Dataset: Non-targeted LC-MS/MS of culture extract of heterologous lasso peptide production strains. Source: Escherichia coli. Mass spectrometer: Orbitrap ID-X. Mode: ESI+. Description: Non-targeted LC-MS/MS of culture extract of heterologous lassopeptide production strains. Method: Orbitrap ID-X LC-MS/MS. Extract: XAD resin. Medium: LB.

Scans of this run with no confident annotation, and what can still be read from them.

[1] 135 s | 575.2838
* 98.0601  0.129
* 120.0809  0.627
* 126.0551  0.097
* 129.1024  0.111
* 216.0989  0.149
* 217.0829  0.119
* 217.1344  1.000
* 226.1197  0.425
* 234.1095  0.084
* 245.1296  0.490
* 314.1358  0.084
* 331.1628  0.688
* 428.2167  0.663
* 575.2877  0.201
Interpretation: Likely NC(=O)CCC(NC(=O)C1CCCN1C(=O)C1CCCN1C(=O)C(N)Cc1ccccc1)C(=O)NC(CO)C(=O)O or a close isomer (C27H38N6O8, [M+H]+). Likely class: Polypeptides.
Fragment ions: 575.2877 = C27H39N6O8+ precursor | 314.1358 = C13H20N3O6+ | 245.1296 = C14H17N2O2+ | 234.1095 = C8H16N3O5+ | 226.1197 = C10H16N3O3+ | 217.1344 = C13H17N2O+ | 216.0989 = C8H14N3O4+ | 129.1024 = C6H13N2O+ | 126.0551 = C6H8NO2+ | 120.0809 = C8H10N+ | 98.0601 = C5H8NO+
Chance of each structure for C27H38N6O8 [M+H]+: 78% NC(=O)CCC(NC(=O)C1CCCN1C(=O)C1CCCN1C(=O)C(N)Cc1ccccc1)C(=O)NC(CO)C(=O)O | 22% something else

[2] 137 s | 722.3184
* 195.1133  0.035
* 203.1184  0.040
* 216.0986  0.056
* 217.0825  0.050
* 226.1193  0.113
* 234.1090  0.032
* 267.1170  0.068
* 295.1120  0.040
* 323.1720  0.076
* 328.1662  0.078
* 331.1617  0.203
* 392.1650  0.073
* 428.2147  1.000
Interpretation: Tentative composition C32H48N7O10S+.
Fragment ions: 428.2147 = C18H30N5O7+ | 331.1617 = C13H23N4O6+ | 323.1720 = C15H23N4O4+ | 226.1193 = C10H16N3O3+
Chance of each structure for C32H47N7O10S [M+H]+: 10% CS(=O)CCC(N)C(=O)NC(Cc1ccccc1)C(=O)N1CCCC1C(=O)N1CCCC1C(=O)NC(CCC(N)=O)C(=O)NC(CO)C(=O)O (in silico) | 90% something else

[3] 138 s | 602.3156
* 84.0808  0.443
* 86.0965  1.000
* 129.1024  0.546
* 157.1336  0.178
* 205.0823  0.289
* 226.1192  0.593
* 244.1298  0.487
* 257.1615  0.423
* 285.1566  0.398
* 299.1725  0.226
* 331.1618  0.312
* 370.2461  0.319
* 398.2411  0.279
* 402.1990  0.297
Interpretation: C25H44N7O10+; most likely C25H43N7O10 as [M+H]+. No structure assigned.
Fragment ions: 402.1990 = C16H28N5O7+ | 398.2411 = C18H32N5O5+ | 370.2461 = C17H32N5O4+ | 331.1618 = C13H23N4O6+ | 299.1725 = C13H23N4O4+ | 285.1566 = C12H21N4O4+ | 257.1615 = C11H21N4O3+ | 226.1192 = C10H16N3O3+ | 205.0823 = C7H13N2O5+ | 157.1336 = C8H17N2O+ | 129.1024 = C6H13N2O+ | 86.0965 = C5H12N+ | 84.0808 = C5H10N+

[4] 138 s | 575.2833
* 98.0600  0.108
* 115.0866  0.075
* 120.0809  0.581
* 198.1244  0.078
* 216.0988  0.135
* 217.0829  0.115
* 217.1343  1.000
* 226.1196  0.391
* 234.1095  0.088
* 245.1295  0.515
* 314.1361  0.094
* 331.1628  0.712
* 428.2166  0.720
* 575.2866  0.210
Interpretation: Likely NC(=O)CCC(NC(=O)C1CCCN1C(=O)C1CCCN1C(=O)C(N)Cc1ccccc1)C(=O)NC(CO)C(=O)O or a close isomer (C27H38N6O8, [M+H]+). Likely class: Polypeptides.
Fragment ions: 575.2866 = C27H39N6O8+ precursor | 245.1295 = C14H17N2O2+ | 234.1095 = C8H16N3O5+ | 226.1196 = C10H16N3O3+ | 217.1343 = C13H17N2O+ | 216.0988 = C8H14N3O4+ | 198.1244 = C9H16N3O2+ | 120.0809 = C8H10N+ | 115.0866 = C5H11N2O+ | 98.0600 = C5H8NO+
Chance of each structure for C27H38N6O8 [M+H]+: 78% NC(=O)CCC(NC(=O)C1CCCN1C(=O)C1CCCN1C(=O)C(N)Cc1ccccc1)C(=O)NC(CO)C(=O)O | 22% something else

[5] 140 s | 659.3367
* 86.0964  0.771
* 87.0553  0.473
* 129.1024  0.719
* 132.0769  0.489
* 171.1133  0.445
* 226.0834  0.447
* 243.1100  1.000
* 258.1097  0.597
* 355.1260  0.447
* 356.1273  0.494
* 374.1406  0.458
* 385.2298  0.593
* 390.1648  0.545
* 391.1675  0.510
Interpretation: C27H47N8O11+; most likely C27H46N8O11 as [M+H]+. No structure assigned. A better scan would help confirm this.
Fragment ions: 171.1133 = C8H15N2O2+ | 132.0769 = C4H10N3O2+ | 129.1024 = C6H13N2O+ | 87.0553 = C3H7N2O+ | 86.0964 = C5H12N+
Chance of each structure for C27H46N8O11 [M+H]+: 12% CCC(C)C(N)C(=O)NCC(=O)NC(C(=O)NC(CC(N)=O)C(=O)NC(CCC(N)=O)C(=O)NC(CCC(=O)O)C(=O)O)C(C)C (in silico) | 88% something else

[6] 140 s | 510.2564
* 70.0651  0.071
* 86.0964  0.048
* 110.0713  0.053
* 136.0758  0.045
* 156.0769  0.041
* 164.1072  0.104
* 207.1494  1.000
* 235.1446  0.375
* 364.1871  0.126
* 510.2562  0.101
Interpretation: Tentative formulas, best first: C23H36N5O8+, score 0.28. By mass alone: 164.1072 C10H14NO+, 110.0713 C5H8N3+, 70.0651 C4H8N+.

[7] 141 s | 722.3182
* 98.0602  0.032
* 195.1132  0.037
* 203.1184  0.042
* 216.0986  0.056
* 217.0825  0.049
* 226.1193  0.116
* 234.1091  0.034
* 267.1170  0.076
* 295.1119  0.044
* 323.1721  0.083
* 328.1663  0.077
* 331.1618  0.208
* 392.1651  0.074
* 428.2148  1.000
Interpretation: Tentative composition C32H48N7O10S+.
Fragment ions: 428.2148 = C18H30N5O7+ | 331.1618 = C13H23N4O6+ | 323.1721 = C15H23N4O4+ | 226.1193 = C10H16N3O3+ | 203.1184 = C12H15N2O+
Chance of each structure for C32H47N7O10S [M+H]+: 10% CS(=O)CCC(N)C(=O)NC(Cc1ccccc1)C(=O)N1CCCC1C(=O)N1CCCC1C(=O)NC(CCC(N)=O)C(=O)NC(CO)C(=O)O (in silico) | 90% something else

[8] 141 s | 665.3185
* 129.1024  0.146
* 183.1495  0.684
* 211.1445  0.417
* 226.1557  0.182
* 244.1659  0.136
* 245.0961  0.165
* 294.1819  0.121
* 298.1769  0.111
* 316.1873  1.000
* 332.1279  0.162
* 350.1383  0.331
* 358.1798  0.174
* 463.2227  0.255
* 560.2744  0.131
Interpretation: Tentative composition C27H49N6O11S+.
Fragment ions: 316.1873 = C14H26N3O5+ | 298.1769 = C14H24N3O4+ | 294.1819 = C15H24N3O3+ | 244.1659 = C11H22N3O3+ | 226.1557 = C11H20N3O2+ | 211.1445 = C11H19N2O2+ | 183.1495 = C10H19N2O+ | 129.1024 = C6H13N2O+

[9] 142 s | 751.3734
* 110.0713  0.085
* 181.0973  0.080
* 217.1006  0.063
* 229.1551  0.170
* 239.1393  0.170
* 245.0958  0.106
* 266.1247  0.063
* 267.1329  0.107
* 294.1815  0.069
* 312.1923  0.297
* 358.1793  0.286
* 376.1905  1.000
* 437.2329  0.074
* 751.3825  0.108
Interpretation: Tentative composition C32H59N6O10S2+. This ion alone may not settle the call.
Fragment ions: 312.1923 = C15H26N3O4+ | 294.1815 = C15H24N3O3+ | 239.1393 = C12H19N2O3+ | 229.1551 = C11H21N2O3+ | 181.0973 = C9H13N2O2+ | 110.0713 = C5H8N3+

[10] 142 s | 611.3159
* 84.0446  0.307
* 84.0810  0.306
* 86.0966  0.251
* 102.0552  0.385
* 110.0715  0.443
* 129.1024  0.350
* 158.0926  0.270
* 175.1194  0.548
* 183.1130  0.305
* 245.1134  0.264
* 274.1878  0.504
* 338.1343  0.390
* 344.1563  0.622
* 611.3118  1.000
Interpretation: By mass alone: 158.0926 C6H12N3O2+, 129.1024 C6H13N2O+, 110.0715 C5H8N3+, 102.0552 C4H8NO2+, 86.0966 C5H12N+, 84.0810 C5H10N+, 84.0446 C4H6NO+.

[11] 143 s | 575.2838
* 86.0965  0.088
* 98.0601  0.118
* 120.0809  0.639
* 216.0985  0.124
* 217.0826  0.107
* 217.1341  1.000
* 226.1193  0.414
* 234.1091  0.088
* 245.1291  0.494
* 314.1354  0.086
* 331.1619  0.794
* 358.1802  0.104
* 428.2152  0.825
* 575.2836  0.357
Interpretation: Likely NC(=O)CCC(NC(=O)C1CCCN1C(=O)C1CCCN1C(=O)C(N)Cc1ccccc1)C(=O)NC(CO)C(=O)O or a close isomer (C27H38N6O8, [M+H]+). Likely class: Polypeptides.
Fragment ions: 575.2836 = C27H39N6O8+ precursor | 428.2152 = C18H30N5O7+ | 358.1802 = C24H24NO2+ | 331.1619 = C13H23N4O6+ | 314.1354 = C13H20N3O6+ | 245.1291 = C14H17N2O2+ | 234.1091 = C8H16N3O5+ | 226.1193 = C10H16N3O3+ | 217.1341 = C13H17N2O+ | 216.0985 = C8H14N3O4+ | 120.0809 = C8H10N+ | 98.0601 = C5H8NO+ | 86.0965 = C5H12N+
Chance of each structure for C27H38N6O8 [M+H]+: 72% NC(=O)CCC(NC(=O)C1CCCN1C(=O)C1CCCN1C(=O)C(N)Cc1ccccc1)C(=O)NC(CO)C(=O)O | 28% something else

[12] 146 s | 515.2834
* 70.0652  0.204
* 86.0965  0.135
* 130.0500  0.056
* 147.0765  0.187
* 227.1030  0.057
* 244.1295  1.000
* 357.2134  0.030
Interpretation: [M+H]+ of C22H38N6O8; a weak lead is CC(C)CC(N)C(=O)NC(CO)C(=O)N1CCCC1C(=O)NC(C)C(=O)NC(CCC(N)=O)C(=O)O or something close to it. Likely class: Polypeptides.
Fragment ions: 244.1295 = C10H18N3O4+ | 227.1030 = C10H15N2O4+ | 147.0765 = C5H11N2O3+ | 130.0500 = C5H8NO3+ | 86.0965 = C5H12N+ | 70.0652 = C4H8N+

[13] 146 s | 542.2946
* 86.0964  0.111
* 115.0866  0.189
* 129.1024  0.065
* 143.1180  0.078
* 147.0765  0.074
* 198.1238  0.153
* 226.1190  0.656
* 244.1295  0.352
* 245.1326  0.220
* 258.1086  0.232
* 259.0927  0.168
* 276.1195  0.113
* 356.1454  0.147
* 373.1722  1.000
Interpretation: Tentative composition C23H40N7O8+.
Fragment ions: 373.1722 = C15H25N4O7+ | 356.1454 = C15H22N3O7+ | 259.0927 = C10H15N2O6+ | 258.1086 = C10H16N3O5+ | 244.1295 = C10H18N3O4+ | 226.1190 = C10H16N3O3+ | 198.1238 = C9H16N3O2+ | 147.0765 = C5H11N2O3+ | 143.1180 = C7H15N2O+ | 129.1024 = C6H13N2O+ | 115.0866 = C5H11N2O+ | 86.0964 = C5H12N+

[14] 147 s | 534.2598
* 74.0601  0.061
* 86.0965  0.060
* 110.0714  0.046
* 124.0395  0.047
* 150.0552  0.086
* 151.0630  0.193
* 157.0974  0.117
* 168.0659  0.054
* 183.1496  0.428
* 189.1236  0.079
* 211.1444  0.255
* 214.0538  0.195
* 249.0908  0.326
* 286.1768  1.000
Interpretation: By mass alone: 168.0659 C8H10NO3+, 157.0974 C7H13N2O2+, 86.0965 C5H12N+, 74.0601 C3H8NO+.

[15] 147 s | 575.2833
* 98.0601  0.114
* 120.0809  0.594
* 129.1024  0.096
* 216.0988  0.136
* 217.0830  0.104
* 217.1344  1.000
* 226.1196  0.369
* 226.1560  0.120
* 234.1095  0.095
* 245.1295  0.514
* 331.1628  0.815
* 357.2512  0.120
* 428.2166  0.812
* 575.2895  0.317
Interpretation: Likely NC(=O)CCC(NC(=O)C1CCCN1C(=O)C1CCCN1C(=O)C(N)Cc1ccccc1)C(=O)NC(CO)C(=O)O or a close isomer (C27H38N6O8, [M+H]+). Likely class: Polypeptides.
Fragment ions: 575.2895 = C27H39N6O8+ precursor | 245.1295 = C14H17N2O2+ | 234.1095 = C8H16N3O5+ | 226.1560 = C11H20N3O2+ | 226.1196 = C10H16N3O3+ | 217.1344 = C13H17N2O+ | 216.0988 = C8H14N3O4+ | 129.1024 = C6H13N2O+ | 120.0809 = C8H10N+ | 98.0601 = C5H8NO+
Chance of each structure for C27H38N6O8 [M+H]+: 78% NC(=O)CCC(NC(=O)C1CCCN1C(=O)C1CCCN1C(=O)C(N)Cc1ccccc1)C(=O)NC(CO)C(=O)O | 22% something else
